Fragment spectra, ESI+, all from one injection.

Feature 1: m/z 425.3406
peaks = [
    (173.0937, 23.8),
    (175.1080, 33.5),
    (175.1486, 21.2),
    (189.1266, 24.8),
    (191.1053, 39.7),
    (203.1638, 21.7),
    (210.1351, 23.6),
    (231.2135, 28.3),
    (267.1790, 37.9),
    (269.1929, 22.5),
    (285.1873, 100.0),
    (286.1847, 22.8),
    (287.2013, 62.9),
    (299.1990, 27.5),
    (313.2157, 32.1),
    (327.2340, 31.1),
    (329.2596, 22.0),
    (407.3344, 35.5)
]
Ion formula C29H45O2+; adduct and structure open. Some main peaks are unassigned, so the spectrum may be mixed. It comes off at 365 s.

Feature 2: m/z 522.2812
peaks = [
    (187.1484, 12.6, "C14H19+"),
    (191.1814, 15.5),
    (214.1190, 12.9),
    (230.0905, 12.3),
    (249.1605, 15.8, "C12H26O3P+"),
    (266.1173, 13.4, "C17H16NO2+"),
    (280.0907, 11.2),
    (301.1852, 11.9),
    (326.1603, 16.3, "C16H24NO6+ loss of C8H21O3P"),
    (332.6502, 13.0),
    (337.2747, 100.0, "C21H37O3+ loss of C3H8NO6P"),
    (338.2715, 17.3),
    (350.2811, 17.5, "C18H41NO3P+ loss of C6H4O6"),
    (352.2752, 12.2),
    (419.1983, 14.1, "C23H32O5P+ loss of CH13NO4"),
    (443.3415, 10.8),
    (477.2925, 12.6),
    (489.2043, 10.8)
]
A weak lead: LPS 18:2, C24H44NO9P, [M+H]+. This scan alone may not settle the call. It comes off at 371 s.

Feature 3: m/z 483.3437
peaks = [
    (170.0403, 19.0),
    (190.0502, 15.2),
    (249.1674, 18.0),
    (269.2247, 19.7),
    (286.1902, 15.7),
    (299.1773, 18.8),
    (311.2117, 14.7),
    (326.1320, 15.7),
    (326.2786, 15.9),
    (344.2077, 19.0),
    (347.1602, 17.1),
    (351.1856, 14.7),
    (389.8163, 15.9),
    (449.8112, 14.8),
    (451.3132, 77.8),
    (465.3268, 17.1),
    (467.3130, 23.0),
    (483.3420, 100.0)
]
Tentative composition C29H48NaO4+. This ion alone may not settle the call. Some main peaks are unassigned, so the spectrum may be mixed. It comes off at 366 s.

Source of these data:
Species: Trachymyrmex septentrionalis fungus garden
MS platform: maXis
Run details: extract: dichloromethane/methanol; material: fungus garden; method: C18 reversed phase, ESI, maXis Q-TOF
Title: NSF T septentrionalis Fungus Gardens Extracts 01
